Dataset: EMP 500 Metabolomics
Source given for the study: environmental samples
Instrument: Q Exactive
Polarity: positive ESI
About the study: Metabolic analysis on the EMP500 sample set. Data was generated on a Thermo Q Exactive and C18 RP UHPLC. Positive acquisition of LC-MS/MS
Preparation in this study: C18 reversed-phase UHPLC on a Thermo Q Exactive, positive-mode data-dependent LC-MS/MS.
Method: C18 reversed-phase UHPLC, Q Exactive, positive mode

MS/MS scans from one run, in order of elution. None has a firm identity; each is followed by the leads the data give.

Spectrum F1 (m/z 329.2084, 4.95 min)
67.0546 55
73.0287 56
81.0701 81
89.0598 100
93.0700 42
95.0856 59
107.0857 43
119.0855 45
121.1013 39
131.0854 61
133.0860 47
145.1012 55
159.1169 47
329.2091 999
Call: Likely formula C21H28O3 ([M+H]+, ion C21H29O3+). This scan alone may not settle the call. Confidence 0.70.
Peaks:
67.0546 = C5H7+
73.0287 = C3H5O2+
81.0701 = C6H9+
93.0700 = C7H9+
95.0856 = C7H11+
107.0857 = C8H11+
119.0855 = C9H11+
131.0854 = C10H11+ loss of C11H18O3
145.1012 = C11H13+ loss of C10H16O3
159.1169 = C12H15+ loss of C9H14O3
329.2091 = C21H29O3+ (precursor)
Structure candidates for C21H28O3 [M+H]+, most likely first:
methyl 7-oxodehydroabietate, COC(=O)C1(C)CCCC2(C)c3ccc(C(C)C)cc3C(=O)CC12, p=24%
COC(=O)C1(C)CCCC2(C)c3cc(O)c(C(C)C)cc3C=CC12, p=8%
C=C(C)c1cc(O)cc2c1CCC1C(C)(C(=O)OC)CCCC21C, p=5%
something else, p=63%

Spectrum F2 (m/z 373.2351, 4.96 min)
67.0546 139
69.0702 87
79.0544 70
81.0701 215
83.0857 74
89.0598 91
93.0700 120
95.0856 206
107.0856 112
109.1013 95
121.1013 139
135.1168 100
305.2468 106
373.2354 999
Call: Tentative composition C23H33O4+. This scan alone may not settle the call. Confidence 0.90.
Peaks:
67.0546 = C5H7+
69.0702 = C5H9+
79.0544 = C6H7+
81.0701 = C6H9+
83.0857 = C6H11+
93.0700 = C7H9+
95.0856 = C7H11+
107.0856 = C8H11+
109.1013 = C8H13+
135.1168 = C10H15+
373.2354 = C23H33O4+ (precursor)

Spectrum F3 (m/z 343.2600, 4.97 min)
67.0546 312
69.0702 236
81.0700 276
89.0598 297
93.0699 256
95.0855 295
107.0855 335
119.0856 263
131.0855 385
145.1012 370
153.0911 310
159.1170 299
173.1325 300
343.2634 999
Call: Low-mass fragments fit 131.0855 C10H11+, 119.0856 C9H11+, 107.0855 C8H11+, 95.0855 C7H11+, 93.0699 C7H9+, 89.0598 C4H9O2+, 81.0700 C6H9+, 69.0702 C5H9+, 67.0546 C5H7+. Commonly read as 89.0598 (polyethylene glycol unit), though other structures fit. Candidate ion formulas, none certain: C18H35N2O4+ (score 0.13, explains 95%). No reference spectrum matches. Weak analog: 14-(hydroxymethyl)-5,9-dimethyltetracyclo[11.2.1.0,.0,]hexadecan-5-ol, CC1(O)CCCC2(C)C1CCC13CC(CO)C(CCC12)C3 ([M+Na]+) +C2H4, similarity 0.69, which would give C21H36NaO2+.

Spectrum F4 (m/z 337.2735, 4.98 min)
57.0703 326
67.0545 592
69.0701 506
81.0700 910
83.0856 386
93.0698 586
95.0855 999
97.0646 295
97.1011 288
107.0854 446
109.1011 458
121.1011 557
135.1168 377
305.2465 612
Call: Likely the lipid MG 18:2 (C21H38O4, [M+H-H2O]+). Confidence 0.88.
Peaks:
57.0703 = C4H9+
67.0545 = C5H7+
69.0701 = C5H9+
81.0700 = C6H9+
83.0856 = C6H11+
93.0698 = C7H9+
95.0855 = C7H11+
97.0646 = C6H9O+
97.1011 = C7H13+
107.0854 = C8H11+
109.1011 = C8H13+
135.1168 = C10H15+
305.2465 = C20H33O2+ loss of CH4O

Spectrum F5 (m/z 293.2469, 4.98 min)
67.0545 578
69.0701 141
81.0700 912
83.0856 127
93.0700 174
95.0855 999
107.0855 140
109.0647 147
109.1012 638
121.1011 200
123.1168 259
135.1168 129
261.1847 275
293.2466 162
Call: Tentatively the lipid FA 18:3 methyl ester (C19H32O2, [M+H]+). Confidence 0.58.
Peaks:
67.0545 = C5H7+
69.0701 = C5H9+
81.0700 = C6H9+
83.0856 = C6H11+
93.0700 = C7H9+
95.0855 = C7H11+ loss of C12H22O2
107.0855 = C8H11+ loss of C11H22O2
109.0647 = C7H9O+ loss of C12H24O
109.1012 = C8H13+ loss of C11H20O2
123.1168 = C9H15+ loss of C10H18O2
135.1168 = C10H15+ loss of C9H18O2
293.2466 = C19H33O2+ (precursor)

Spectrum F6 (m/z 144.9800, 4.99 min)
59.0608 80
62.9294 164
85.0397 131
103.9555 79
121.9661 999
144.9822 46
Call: Formula: undetermined. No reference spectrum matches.

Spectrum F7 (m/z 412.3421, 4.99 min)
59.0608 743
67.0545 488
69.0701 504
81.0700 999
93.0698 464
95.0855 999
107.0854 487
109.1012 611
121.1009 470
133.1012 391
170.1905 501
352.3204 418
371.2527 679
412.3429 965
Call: Tentative composition C24H46NO4+. Confidence 0.53.
Peaks:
67.0545 = C5H7+
69.0701 = C5H9+
81.0700 = C6H9+
93.0698 = C7H9+
95.0855 = C7H11+
107.0854 = C8H11+
109.1012 = C8H13+
133.1012 = C10H13+
170.1905 = C11H24N+
352.3204 = C22H42NO2+ loss of C2H4O2
412.3429 = C24H46NO4+ (precursor)

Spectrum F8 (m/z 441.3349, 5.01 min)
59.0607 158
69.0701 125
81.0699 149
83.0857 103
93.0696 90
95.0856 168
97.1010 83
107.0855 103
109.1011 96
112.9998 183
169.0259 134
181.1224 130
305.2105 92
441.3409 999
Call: Low-mass fragments fit 109.1011 C8H13+, 107.0855 C8H11+, 97.1010 C7H13+, 95.0856 C7H11+, 93.0696 C7H9+, 83.0857 C6H11+, 81.0699 C6H9+, 69.0701 C5H9+, 59.0607 C2H7N2+. Formula: undetermined. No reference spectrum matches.

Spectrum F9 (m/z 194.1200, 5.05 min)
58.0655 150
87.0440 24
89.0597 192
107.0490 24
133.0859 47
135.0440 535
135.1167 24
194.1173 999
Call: Likely formula C11H15NO2 ([M+H]+, ion C11H16NO2+). Confidence 0.82.
Peaks:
58.0655 = C3H8N+ loss of C8H8O2
87.0440 = C4H7O2+ loss of C7H9N
107.0490 = C7H7O+ loss of C4H9NO
135.0440 = C8H7O2+ loss of C3H9N
135.1167 = C10H15+ loss of CHNO2
194.1173 = C11H16NO2+ (precursor)
Structure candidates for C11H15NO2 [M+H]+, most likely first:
Butyl 4-aminobenzoate, CCCCOC(=O)c1ccc(N)cc1, p=20%
pentyl pyridine-4-carboxylate, CCCCCOC(=O)c1ccncc1, p=4%
something else, p=76%

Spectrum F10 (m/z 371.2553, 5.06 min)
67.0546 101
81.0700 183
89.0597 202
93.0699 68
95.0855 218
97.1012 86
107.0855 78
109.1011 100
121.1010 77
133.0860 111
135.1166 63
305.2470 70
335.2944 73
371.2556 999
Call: Tentative composition C24H35O3+. This scan alone may not settle the call. Confidence 0.68.
Peaks:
67.0546 = C5H7+
81.0700 = C6H9+
93.0699 = C7H9+
95.0855 = C7H11+
97.1012 = C7H13+
107.0855 = C8H11+
109.1011 = C8H13+
135.1166 = C10H15+
305.2470 = C20H33O2+ loss of C4H2O
371.2556 = C24H35O3+ (precursor)

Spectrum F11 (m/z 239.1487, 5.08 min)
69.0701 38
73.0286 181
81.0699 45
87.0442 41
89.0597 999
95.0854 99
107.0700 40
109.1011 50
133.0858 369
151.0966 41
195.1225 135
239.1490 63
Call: [M+H]+ of C10H22O6, probably pentaethylene glycol, OCCOCCOCCOCCOCCO. Confidence 0.87.
Peaks:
73.0286 = C3H5O2+ loss of C7H18O4
81.0699 = C6H9+ loss of C4H14O6
87.0442 = C4H7O2+ loss of C6H16O4
89.0597 = C4H9O2+ (piece *CCOCCO)
95.0854 = C7H11+ loss of C3H12O6
109.1011 = C8H13+ loss of C2H10O6
133.0858 = C6H13O3+ (piece *CCOCCOCCO)
151.0966 = C6H15O4+ (piece *OCCOCCOCCO)
195.1225 = C8H19O5+ loss of C2H4O
239.1490 = C10H23O6+ (precursor)
Structure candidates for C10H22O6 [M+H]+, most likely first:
pentaethylene glycol, OCCOCCOCCOCCOCCO, p=87%
something else, p=13%

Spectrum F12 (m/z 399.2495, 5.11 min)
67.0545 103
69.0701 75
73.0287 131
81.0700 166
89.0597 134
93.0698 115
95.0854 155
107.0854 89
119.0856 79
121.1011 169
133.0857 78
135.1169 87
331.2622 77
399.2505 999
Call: Tentatively Tri(butoxyethyl)phosphate, CCCCOCCOP(=O)(OCCOCCCC)OCCOCCCC (C18H39O7P, [M+H]+). This scan alone may not settle the call. Confidence 0.66.
Peaks:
67.0545 = C5H7+
69.0701 = C5H9+
73.0287 = C3H5O2+
81.0700 = C6H9+
89.0597 = C4H9O2+
93.0698 = C7H9+
95.0854 = C7H11+
107.0854 = C8H11+
119.0856 = C9H11+
133.0857 = C6H13O3+
135.1169 = C10H15+
399.2505 = C18H40O7P+ (precursor)
Structure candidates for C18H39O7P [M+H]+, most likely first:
Tri(butoxyethyl)phosphate, CCCCOCCOP(=O)(OCCOCCCC)OCCOCCCC, p=66%
something else, p=34%

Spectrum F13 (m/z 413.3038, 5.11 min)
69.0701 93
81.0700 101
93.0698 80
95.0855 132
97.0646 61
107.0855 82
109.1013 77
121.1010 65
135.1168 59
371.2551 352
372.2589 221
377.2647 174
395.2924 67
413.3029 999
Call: Tentative composition C27H41O3+. Confidence 0.57.
Peaks:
69.0701 = C5H9+
81.0700 = C6H9+
93.0698 = C7H9+
95.0855 = C7H11+
97.0646 = C6H9O+
107.0855 = C8H11+
109.1013 = C8H13+
135.1168 = C10H15+
395.2924 = C27H39O2+ loss of H2O
413.3029 = C27H41O3+ (precursor)
Structure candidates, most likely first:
12alpha-deoxoscalarin, CC(=O)OC1CC2C3(C)CCCC(C)(C)C3CCC2(C)C2CC=C3COC(O)C3C12C as [M+H-H2O]+, p=7%
CC(C)=CCCC(C)=CCCC(C)=CCCC(C)(O)CCC1=CC(=O)C=C(C)C1=O as [M+H]+, p=3%
something else, p=90%

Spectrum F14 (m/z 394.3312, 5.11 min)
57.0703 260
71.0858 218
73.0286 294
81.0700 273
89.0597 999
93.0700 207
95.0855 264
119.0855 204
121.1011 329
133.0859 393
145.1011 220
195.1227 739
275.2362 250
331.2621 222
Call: Tentative composition C24H44NO3+. Confidence 0.55.
Peaks:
57.0703 = C4H9+
71.0858 = C5H11+
73.0286 = C3H5O2+
81.0700 = C6H9+
93.0700 = C7H9+
95.0855 = C7H11+
119.0855 = C9H11+
145.1011 = C11H13+
275.2362 = C19H31O+ loss of C5H13NO2
331.2621 = C22H35O2+ loss of C2H9NO

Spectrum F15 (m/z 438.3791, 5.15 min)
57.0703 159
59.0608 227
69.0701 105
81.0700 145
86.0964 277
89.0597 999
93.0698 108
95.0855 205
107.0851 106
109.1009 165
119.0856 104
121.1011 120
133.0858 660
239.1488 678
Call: Tentative composition C23H52NO6+. This scan alone may not settle the call. Confidence 0.73.
Peaks:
57.0703 = C4H9+
69.0701 = C5H9+
81.0700 = C6H9+
93.0698 = C7H9+
95.0855 = C7H11+
107.0851 = C8H11+
109.1009 = C8H13+
119.0856 = C9H11+
239.1488 = C10H23O6+ loss of C13H29N

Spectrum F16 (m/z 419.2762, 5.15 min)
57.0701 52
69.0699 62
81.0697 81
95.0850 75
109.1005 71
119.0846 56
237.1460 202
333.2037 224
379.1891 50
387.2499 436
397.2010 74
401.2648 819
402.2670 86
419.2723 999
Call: Precursor loses H2O to 401.2648, CH4O to 387.2499. Low-mass fragments fit 119.0846 C9H11+, 109.1005 C8H13+, 95.0850 C7H11+, 81.0697 C6H9+, 69.0699 C5H9+, 57.0701 C4H9+. Candidate ion formulas, none certain: C23H40NaO5+ (score 0.20, explains 75%). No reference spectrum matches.

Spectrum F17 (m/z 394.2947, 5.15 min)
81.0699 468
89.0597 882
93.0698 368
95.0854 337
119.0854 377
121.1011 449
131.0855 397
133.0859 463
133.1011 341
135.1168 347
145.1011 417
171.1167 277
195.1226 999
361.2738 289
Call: Tentative composition C23H40NO4+. Confidence 0.82.
Peaks:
81.0699 = C6H9+
93.0698 = C7H9+
95.0854 = C7H11+
119.0854 = C9H11+
131.0855 = C10H11+
133.1011 = C10H13+
135.1168 = C10H15+
145.1011 = C11H13+
171.1167 = C13H15+

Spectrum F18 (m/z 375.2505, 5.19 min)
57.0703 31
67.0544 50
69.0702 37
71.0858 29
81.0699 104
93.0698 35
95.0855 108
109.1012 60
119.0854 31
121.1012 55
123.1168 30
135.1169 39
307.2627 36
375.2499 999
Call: Low-mass fragments fit 135.1169 C10H15+, 123.1168 C9H15+, 119.0854 C9H11+, 109.1012 C8H13+, 95.0855 C7H11+, 93.0698 C7H9+, 81.0699 C6H9+, 71.0858 C5H11+, 69.0702 C5H9+, 67.0544 C5H7+, 57.0703 C4H9+. Candidate ion formulas, none certain: C23H35O4+ (score 0.41, explains 92%). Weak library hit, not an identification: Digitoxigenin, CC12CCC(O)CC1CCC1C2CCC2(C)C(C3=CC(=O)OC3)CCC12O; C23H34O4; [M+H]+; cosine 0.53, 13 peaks.

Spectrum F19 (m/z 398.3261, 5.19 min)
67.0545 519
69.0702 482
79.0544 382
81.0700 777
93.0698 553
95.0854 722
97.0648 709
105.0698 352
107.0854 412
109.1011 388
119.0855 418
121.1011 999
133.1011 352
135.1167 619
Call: Likely the lipid MG 20:3 (C23H40O4, [M+NH4]+). Confidence 0.76.
Peaks:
67.0545 = C5H7+
69.0702 = C5H9+
79.0544 = C6H7+
81.0700 = C6H9+
93.0698 = C7H9+
95.0854 = C7H11+
97.0648 = C6H9O+
105.0698 = C8H9+
107.0854 = C8H11+
109.1011 = C8H13+
119.0855 = C9H11+
133.1011 = C10H13+
135.1167 = C10H15+

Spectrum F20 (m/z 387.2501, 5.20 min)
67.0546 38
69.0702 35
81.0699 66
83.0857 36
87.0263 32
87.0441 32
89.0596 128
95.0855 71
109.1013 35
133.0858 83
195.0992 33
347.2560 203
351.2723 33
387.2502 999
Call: Tentative composition C22H36NaO4+. Confidence 0.76.
Peaks:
67.0546 = C5H7+
69.0702 = C5H9+
81.0699 = C6H9+
83.0857 = C6H11+
87.0441 = C4H7O2+
95.0855 = C7H11+
109.1013 = C8H13+
195.0992 = C9H16NaO3+ loss of C13H20O
387.2502 = C22H36NaO4+ (precursor)

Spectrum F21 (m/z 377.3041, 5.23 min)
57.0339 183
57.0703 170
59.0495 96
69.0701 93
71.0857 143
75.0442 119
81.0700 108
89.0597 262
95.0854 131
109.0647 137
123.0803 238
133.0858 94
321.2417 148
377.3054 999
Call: Tentative composition C24H41O3+. Confidence 0.52.
Peaks:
57.0339 = C3H5O+
57.0703 = C4H9+
59.0495 = C3H7O+
69.0701 = C5H9+
71.0857 = C5H11+
75.0442 = C3H7O2+
81.0700 = C6H9+
95.0854 = C7H11+
109.0647 = C7H9O+
123.0803 = C8H11O+
321.2417 = C20H33O3+ loss of C4H8
377.3054 = C24H41O3+ (precursor)
Structure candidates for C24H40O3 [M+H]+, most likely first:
CCCCCc1oc(C=CCCCCCCCCCCC(=O)O)c(C)c1C (in silico), p=20%
something else, p=80%

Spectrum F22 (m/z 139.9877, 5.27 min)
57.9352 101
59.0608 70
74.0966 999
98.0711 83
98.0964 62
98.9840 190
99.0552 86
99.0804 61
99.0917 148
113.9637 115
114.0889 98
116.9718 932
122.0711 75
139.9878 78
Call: Reads as inorganic or metal-containing ion. This scan alone may not settle the call. Confidence 0.77.

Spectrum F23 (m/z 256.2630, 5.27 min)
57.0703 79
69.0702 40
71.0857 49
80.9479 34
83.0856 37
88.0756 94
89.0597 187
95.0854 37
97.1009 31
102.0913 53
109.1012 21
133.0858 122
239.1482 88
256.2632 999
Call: The ion is C16H34NO+. Class: Fatty Acyls. Confidence 1.00.
Peaks:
57.0703 = C4H9+ loss of C12H25NO
69.0702 = C5H9+ loss of C11H25NO
71.0857 = C5H11+ loss of C11H23NO
83.0856 = C6H11+ loss of C10H23NO
88.0756 = C4H10NO+ loss of C12H24
95.0854 = C7H11+ loss of C9H23NO
97.1009 = C7H13+ loss of C9H21NO
102.0913 = C5H12NO+ loss of C11H22
109.1012 = C8H13+ loss of C8H21NO
256.2632 = C16H34NO+ (precursor)

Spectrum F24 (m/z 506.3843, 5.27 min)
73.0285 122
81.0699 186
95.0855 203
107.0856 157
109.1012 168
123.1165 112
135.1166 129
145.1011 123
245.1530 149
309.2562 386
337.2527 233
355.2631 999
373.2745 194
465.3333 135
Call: Tentative composition C30H52NO5+. Confidence 0.51.
Peaks:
73.0285 = C3H5O2+
81.0699 = C6H9+
95.0855 = C7H11+
107.0856 = C8H11+
109.1012 = C8H13+
123.1165 = C9H15+
135.1166 = C10H15+
145.1011 = C11H13+
245.1530 = C16H21O2+
373.2745 = C24H37O3+ loss of C6H15NO2

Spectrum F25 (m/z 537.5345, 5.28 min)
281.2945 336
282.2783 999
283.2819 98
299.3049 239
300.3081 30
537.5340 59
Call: [M+H]+ of C34H68N2O2; a weak lead is N-[2-(hexadecanoylamino)ethyl]hexadecanamide, CCCCCCCCCCCCCCCC(=O)NCCNC(=O)CCCCCCCCCCCCCCC or something close to it. Class: Fatty Acyls. Confidence 0.68.
Peaks:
281.2945 = C18H37N2+
282.2783 = C18H36NO+
299.3049 = C18H39N2O+
537.5340 = C34H69N2O2+ (precursor)
Structure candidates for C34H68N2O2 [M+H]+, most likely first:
N-[2-(hexadecanoylamino)ethyl]hexadecanamide, CCCCCCCCCCCCCCCC(=O)NCCNC(=O)CCCCCCCCCCCCCCC, p=68%
something else, p=32%

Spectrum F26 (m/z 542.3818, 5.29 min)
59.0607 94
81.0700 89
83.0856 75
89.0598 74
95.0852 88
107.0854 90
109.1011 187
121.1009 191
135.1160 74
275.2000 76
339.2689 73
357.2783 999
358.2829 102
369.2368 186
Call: Tentative composition C31H53NNaO5+. Another ion of the same compound would help confirm this. Confidence 0.83.
Peaks:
81.0700 = C6H9+
83.0856 = C6H11+
95.0852 = C7H11+
107.0854 = C8H11+
109.1011 = C8H13+
135.1160 = C10H15+
275.2000 = C18H27O2+
339.2689 = C24H35O+

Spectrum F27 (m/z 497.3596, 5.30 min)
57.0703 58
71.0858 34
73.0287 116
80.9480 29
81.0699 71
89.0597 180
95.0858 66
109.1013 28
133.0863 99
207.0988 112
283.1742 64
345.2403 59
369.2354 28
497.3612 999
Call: Tentative composition C32H49O4+. This scan alone may not settle the call. Confidence 0.66.
Peaks:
57.0703 = C4H9+
71.0858 = C5H11+
73.0287 = C3H5O2+
81.0699 = C6H9+
95.0858 = C7H11+
109.1013 = C8H13+
345.2403 = C22H33O3+ loss of C10H16O
497.3612 = C32H49O4+ (precursor)

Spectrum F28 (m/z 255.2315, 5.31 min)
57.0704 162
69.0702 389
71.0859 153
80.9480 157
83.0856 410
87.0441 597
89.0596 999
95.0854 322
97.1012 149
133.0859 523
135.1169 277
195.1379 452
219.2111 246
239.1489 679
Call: Likely formula C16H30O2 ([M+H]+, ion C16H31O2+). Confidence 0.74.
Peaks:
57.0704 = C4H9+ loss of C12H22O2
69.0702 = C5H9+ loss of C11H22O2
71.0859 = C5H11+ loss of C11H20O2
83.0856 = C6H11+ loss of C10H20O2
87.0441 = C4H7O2+ loss of C12H24
95.0854 = C7H11+ loss of C9H20O2
97.1012 = C7H13+ loss of C9H18O2
135.1169 = C10H15+ loss of C6H16O2
219.2111 = C16H27+ loss of 2 H2O

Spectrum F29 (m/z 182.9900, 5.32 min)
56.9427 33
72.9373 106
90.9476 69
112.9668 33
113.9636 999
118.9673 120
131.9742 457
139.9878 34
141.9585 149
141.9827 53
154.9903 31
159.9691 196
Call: Reads as inorganic or metal-containing ion. Confidence 0.80.
